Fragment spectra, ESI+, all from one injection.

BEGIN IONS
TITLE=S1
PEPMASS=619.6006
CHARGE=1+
619.6088 172 C41H79O3+ precursor
601.5912 71 C41H77O2+ (H2O lost)
391.4163 178
373.4322 90
363.3635 999 C25H47O+
345.3499 467 C25H45+
297.3251 67
281.3164 65
261.2403 65
135.0642 58
END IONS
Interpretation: Tentative composition C41H79O3+. (p = 0.59). tR 3722 s.

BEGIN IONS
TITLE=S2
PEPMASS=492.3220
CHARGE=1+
483.7442 54
475.2957 999 C28H44O4P+ (NH3 lost)
474.4282 169
436.3075 134 C26H45O3P+•
END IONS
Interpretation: Tentative composition C28H47NO4P+. This ion alone may not settle the call. (p = 0.88). tR 3766 s.

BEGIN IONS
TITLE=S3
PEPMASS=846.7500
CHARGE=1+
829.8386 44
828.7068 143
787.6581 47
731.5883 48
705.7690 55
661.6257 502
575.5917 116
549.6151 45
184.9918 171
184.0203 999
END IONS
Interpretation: Tentative composition C53H100NO6+. This scan alone may not settle the call. Much of the strong signal is not assigned to this ion. tR 3776 s.

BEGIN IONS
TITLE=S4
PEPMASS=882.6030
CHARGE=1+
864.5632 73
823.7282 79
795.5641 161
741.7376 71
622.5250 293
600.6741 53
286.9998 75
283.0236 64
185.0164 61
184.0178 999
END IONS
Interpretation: Tentative composition C45H89NO13P+. This ion alone may not settle the call. tR 3781 s.

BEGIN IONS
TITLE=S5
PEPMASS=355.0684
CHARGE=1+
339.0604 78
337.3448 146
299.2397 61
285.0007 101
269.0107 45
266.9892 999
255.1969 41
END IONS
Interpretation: Likely siloxane background ion. This scan alone may not settle the call. (p = 0.92). tR 3799 s.

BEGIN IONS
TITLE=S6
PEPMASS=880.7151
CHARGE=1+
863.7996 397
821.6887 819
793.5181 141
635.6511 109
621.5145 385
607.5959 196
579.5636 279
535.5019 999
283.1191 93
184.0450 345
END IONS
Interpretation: Tentative composition C52H99NO7P+. This scan alone may not settle the call. tR 3869 s.

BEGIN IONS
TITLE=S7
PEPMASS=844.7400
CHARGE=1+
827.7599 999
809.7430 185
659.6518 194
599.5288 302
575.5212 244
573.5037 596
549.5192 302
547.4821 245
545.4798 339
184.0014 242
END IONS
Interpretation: Tentative composition C53H98NO6+. tR 3906 s.

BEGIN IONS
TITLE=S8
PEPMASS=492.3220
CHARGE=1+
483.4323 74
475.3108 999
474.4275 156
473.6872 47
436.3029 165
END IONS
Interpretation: Tentative composition C28H47NO4P+. This ion alone may not settle the call. Much of the strong signal is not assigned to this ion. tR 3911 s.

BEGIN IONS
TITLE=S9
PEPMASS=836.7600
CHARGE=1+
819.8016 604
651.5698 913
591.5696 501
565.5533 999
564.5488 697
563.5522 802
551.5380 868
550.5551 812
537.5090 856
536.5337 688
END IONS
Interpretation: Tentative composition C52H100NO6+. What was isolated is the M+2 isotope of that ion. (p = 0.70). tR 4010 s.

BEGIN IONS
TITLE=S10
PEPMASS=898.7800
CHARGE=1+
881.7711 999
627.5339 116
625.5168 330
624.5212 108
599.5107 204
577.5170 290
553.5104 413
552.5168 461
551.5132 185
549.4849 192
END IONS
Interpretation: Tentative composition C57H104NO6+. tR 4021 s.

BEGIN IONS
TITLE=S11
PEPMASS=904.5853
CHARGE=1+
887.7809 374
648.5375 999 C36H74NO8+
647.6706 790 C44H87O2+
622.5240 624 C34H72NO8+
621.5527 376
605.6514 553
604.6981 337
603.5641 289
600.5726 681 C40H74NO2+
599.5640 606
END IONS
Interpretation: Tentative composition C47H87NO13P+. This scan alone may not settle the call. (p = 0.72). tR 4033 s.

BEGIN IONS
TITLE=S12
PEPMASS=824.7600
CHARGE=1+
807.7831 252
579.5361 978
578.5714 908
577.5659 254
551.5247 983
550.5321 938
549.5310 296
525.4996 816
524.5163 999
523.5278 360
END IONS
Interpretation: Tentative composition C51H100NO6+. What was isolated is the M+2 isotope of that ion. (p = 0.62). tR 4049 s.

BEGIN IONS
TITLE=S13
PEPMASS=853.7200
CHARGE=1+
626.5701 107
625.5813 307
600.5533 151
599.5638 453 C37H75O5+
598.5485 147
597.5540 416 C39H74NaO2+
577.5905 65 C39H77O2+
572.5172 319 C38H68O3+•
571.5298 999 C35H71O5+
549.5466 106
END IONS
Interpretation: Tentative composition C53H98NaO6+. tR 4051 s.

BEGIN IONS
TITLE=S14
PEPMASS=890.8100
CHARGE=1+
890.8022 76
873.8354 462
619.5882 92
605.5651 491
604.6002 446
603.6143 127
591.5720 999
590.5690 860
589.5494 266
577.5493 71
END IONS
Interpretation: Tentative composition C56H106NO6+. What was isolated is the M+2 isotope of that ion. tR 4086 s.

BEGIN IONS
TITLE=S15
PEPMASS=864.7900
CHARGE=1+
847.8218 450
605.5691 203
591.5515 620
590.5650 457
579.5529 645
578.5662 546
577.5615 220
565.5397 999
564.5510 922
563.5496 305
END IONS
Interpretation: Tentative composition C54H104NO6+. What was isolated is the M+2 isotope of that ion. tR 4089 s.

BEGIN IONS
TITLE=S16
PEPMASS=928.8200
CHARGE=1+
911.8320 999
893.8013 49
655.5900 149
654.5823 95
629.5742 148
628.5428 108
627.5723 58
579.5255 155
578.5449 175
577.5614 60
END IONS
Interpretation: Tentative composition C59H108NO6+. What was isolated is the M+2 isotope of that ion. tR 4105 s.

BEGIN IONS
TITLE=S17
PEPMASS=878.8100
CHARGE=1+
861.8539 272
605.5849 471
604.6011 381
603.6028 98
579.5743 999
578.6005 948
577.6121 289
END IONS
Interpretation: Tentative composition C55H106NO6+. What was isolated is the M+2 isotope of that ion. (p = 0.61). tR 4120 s.

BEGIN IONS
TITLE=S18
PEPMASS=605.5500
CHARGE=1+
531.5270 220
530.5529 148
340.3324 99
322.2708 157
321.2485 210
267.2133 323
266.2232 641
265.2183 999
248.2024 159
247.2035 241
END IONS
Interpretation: Tentative composition C39H73O4+. This scan alone may not settle the call. tR 4121 s.

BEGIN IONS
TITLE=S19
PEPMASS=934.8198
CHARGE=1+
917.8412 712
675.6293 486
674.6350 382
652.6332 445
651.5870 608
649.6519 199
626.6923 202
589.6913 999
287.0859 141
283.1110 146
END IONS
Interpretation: Tentative composition C61H108NO5+. tR 4123 s.

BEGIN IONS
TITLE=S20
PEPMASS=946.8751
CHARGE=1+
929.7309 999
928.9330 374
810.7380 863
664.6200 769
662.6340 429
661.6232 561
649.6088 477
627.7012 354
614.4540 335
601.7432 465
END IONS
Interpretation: Tentative composition C60H116NO6+. tR 4132 s.

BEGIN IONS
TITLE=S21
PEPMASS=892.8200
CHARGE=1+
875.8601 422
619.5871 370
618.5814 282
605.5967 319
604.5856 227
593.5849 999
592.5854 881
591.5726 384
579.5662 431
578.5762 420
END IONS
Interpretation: Tentative composition C56H108NO6+. What was isolated is the M+2 isotope of that ion. tR 4173 s.

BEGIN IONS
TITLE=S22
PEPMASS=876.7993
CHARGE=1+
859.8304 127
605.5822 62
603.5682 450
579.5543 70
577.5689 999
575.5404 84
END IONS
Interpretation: Tentative composition C55H106NO6+. This scan alone may not settle the call. tR 4207 s.

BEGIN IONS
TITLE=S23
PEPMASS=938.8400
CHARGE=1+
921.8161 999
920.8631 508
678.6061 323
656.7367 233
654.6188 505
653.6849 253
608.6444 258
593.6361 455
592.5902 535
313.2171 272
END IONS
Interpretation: Tentative composition C61H110NO5+. What was isolated is the M+2 isotope of that ion. (p = 0.64). tR 4215 s.

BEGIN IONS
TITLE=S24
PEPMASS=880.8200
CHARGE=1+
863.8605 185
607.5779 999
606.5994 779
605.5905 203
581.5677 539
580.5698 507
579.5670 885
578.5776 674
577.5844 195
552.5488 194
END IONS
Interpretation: Tentative composition C55H108NO6+. What was isolated is the M+2 isotope of that ion. tR 4220 s.

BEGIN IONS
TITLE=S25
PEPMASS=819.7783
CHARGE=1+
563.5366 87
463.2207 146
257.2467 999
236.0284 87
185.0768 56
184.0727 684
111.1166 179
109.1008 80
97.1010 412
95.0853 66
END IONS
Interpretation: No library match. No confident formula. Low-mass fragments fit 111.1166 C8H15+, 109.1008 C8H13+, 97.1010 C7H13+, 95.0853 C7H11+. tR 4271 s.

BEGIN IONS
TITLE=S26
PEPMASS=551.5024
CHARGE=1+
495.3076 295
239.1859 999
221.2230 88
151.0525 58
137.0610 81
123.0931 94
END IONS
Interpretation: The ion is C35H67O4+. This scan alone may not settle the call. tR 4275 s.

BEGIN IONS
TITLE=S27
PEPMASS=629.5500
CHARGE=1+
612.5568 51
611.6685 50
345.2767 239 C23H37O2+
343.3487 237
342.2789 387
341.2816 999 C24H37O+
327.2596 52
289.1326 59
271.2079 89
267.2096 48 C20H27+
END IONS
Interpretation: Tentative composition C41H73O4+. (p = 0.58). tR 4291 s.

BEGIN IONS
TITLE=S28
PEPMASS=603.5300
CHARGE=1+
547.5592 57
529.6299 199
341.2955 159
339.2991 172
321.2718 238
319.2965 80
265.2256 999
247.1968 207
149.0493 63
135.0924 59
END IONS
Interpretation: The ion is C39H71O4+. This scan alone may not settle the call. Much of the strong signal is not assigned to this ion. tR 4338 s.

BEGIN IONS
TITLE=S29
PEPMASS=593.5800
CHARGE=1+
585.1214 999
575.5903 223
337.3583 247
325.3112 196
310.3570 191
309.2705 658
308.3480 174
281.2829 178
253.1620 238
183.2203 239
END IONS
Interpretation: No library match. No confident formula. tR 4353 s.

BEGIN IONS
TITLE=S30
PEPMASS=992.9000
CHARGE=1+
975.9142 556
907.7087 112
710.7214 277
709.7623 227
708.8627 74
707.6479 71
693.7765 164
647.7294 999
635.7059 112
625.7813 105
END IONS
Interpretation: Tentative composition C65H118NO5+. This scan alone may not settle the call. tR 4362 s.

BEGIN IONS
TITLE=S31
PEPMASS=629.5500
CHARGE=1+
611.5408 45 C41H71O3+ (H2O lost)
345.2746 230
343.3011 267 C24H39O+
342.2926 398 C24H38O+•
341.2693 999 C20H37O4+
289.2418 43
271.1757 91
267.3301 54
END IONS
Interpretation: Tentative composition C41H73O4+. (p = 0.59). tR 4368 s.

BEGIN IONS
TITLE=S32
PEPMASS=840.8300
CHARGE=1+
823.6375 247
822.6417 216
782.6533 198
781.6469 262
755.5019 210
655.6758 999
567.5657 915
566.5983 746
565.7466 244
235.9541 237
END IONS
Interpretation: Tentative composition C53H108NO5+. What was isolated is the M+2 isotope of that ion. tR 4406 s.

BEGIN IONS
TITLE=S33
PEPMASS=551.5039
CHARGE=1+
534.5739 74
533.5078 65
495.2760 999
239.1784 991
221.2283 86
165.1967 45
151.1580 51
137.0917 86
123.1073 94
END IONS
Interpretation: The ion is C35H67O4+. This scan alone may not settle the call. tR 4407 s.

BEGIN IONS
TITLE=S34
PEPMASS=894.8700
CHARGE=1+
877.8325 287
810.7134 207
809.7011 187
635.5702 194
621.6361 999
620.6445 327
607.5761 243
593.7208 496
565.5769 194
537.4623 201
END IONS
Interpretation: Tentative composition C57H114NO5+. What was isolated is the M+2 isotope of that ion. tR 4410 s.

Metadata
Sample origin: Homo sapiens
Instrument: LTQ Orbitrap Velos
Preparation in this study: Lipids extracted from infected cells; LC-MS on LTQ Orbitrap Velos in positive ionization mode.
Method: lipidomics, positive ionization, LTQ Orbitrap Velos
Dose: MOI 5
Material: cells
Treatment: icSARS-CoV delta ORF6 mutant infection
Strain: 2B4
Time: 60 h post-infection
Dataset: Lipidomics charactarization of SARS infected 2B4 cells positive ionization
Keywords: proteomics
Accession: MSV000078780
